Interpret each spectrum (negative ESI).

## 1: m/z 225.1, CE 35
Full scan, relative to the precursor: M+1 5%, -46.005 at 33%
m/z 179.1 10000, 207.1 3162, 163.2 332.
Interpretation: Ion formula probably C7H13O8-. This scan alone may not settle the call. RT = 1589 s

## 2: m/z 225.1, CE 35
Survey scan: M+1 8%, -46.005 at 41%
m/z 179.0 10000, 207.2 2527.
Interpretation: Ion formula probably C7H13O8-. This scan alone may not settle the call. RT = 1591 s

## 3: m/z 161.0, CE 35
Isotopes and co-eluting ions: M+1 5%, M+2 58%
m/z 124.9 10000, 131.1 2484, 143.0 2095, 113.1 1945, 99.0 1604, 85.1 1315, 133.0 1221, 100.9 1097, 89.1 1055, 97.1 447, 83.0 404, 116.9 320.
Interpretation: Ion formula probably C6H3Cl2O-. Possibly formed in the source. RT = 1591 s

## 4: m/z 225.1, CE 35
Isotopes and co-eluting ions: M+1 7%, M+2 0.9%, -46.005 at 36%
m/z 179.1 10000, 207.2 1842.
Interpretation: Ion formula probably C7H13O8-. This scan alone may not settle the call. RT = 1592 s

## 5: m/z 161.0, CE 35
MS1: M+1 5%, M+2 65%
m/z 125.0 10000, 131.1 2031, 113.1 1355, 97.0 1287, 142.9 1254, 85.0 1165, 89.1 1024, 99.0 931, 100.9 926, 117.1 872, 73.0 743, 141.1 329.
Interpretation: Ion formula probably C6H3Cl2O-. Possibly formed in the source. RT = 1593 s

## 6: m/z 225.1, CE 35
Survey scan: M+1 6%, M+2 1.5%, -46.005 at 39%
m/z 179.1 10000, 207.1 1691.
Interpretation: Ion formula probably C7H13O8-. This scan alone may not settle the call. RT = 1594 s

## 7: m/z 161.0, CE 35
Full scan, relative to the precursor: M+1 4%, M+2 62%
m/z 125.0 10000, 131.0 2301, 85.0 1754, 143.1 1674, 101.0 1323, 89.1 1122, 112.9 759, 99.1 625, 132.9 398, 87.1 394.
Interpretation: Ion formula probably C6H3Cl2O-. Possibly formed in the source. RT = 1595 s

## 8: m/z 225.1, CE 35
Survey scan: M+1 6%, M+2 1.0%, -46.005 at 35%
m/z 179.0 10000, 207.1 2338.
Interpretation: Ion formula probably C7H13O8-. This scan alone may not settle the call. RT = 1596 s

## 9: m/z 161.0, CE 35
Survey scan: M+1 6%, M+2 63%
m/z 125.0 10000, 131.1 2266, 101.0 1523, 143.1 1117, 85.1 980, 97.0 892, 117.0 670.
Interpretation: Ion formula probably C6H3Cl2O-. Possibly formed in the source. RT = 1596 s

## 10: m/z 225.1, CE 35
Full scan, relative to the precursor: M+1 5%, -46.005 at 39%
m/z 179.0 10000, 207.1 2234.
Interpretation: Ion formula probably C7H13O8-. This scan alone may not settle the call. RT = 1598 s

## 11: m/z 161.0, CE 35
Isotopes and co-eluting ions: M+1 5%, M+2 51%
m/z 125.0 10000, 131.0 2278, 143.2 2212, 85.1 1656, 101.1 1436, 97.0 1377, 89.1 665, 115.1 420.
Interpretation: Ion formula probably C6H3Cl2O-. Possibly formed in the source. RT = 1598 s

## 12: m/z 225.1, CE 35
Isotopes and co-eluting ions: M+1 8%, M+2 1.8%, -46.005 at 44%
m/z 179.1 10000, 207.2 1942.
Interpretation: Ion formula probably C7H13O8-. Estimated probability 0.89. RT = 1600 s

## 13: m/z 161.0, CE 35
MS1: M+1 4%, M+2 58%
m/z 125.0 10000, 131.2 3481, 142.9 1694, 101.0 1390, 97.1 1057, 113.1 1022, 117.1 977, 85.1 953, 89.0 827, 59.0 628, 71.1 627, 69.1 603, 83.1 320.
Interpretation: Ion formula probably C6H3Cl2O-. Possibly formed in the source. RT = 1602 s

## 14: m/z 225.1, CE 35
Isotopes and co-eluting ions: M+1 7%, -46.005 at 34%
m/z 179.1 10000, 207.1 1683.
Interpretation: Ion formula probably C7H13O8-. This scan alone may not settle the call. RT = 1603 s

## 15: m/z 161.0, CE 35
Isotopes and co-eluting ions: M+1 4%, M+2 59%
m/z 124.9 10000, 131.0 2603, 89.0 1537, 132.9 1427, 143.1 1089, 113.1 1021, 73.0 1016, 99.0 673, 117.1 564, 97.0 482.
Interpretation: Ion formula probably C6H3Cl2O-. Possibly formed in the source. RT = 1603 s

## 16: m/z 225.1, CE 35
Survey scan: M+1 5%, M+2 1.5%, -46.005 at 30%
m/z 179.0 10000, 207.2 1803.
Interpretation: Ion formula probably C7H13O8-. This scan alone may not settle the call. RT = 1605 s

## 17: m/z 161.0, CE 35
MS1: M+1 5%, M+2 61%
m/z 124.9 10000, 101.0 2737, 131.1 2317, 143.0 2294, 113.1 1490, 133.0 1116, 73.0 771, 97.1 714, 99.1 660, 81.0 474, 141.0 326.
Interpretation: Ion formula probably C6H3Cl2O-. Possibly formed in the source. RT = 1605 s

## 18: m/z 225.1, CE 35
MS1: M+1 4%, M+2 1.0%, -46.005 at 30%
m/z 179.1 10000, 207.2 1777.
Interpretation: Ion formula probably C7H13O8-. This scan alone may not settle the call. RT = 1607 s

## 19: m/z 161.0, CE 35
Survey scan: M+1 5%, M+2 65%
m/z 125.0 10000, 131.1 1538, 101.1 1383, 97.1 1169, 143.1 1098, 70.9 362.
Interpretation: Ion formula probably C6H3Cl2O-. Possibly formed in the source. RT = 1607 s

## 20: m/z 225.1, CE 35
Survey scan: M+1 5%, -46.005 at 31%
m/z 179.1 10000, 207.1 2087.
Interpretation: Ion formula probably C7H13O8-. This scan alone may not settle the call. RT = 1608 s

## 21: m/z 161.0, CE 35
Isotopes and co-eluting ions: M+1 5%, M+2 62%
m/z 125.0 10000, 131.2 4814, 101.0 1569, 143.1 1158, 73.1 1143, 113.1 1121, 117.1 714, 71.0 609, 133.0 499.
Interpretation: Ion formula probably C6H3Cl2O-. Possibly formed in the source. RT = 1609 s

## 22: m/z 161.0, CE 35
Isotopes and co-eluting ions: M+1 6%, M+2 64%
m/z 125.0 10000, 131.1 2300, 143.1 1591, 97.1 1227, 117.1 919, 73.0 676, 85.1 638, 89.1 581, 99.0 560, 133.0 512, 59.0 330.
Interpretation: Ion formula probably C6H3Cl2O-. Possibly formed in the source. RT = 1611 s

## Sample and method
Listed for the study as a whole: Jatropha curcas, blank sample
Instrument: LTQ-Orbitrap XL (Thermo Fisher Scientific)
Sample: organism: Jatropha curcas; dev stage: stage 1 (female flower-buds); isolate: KDRI2022_SE15_JC0001
Data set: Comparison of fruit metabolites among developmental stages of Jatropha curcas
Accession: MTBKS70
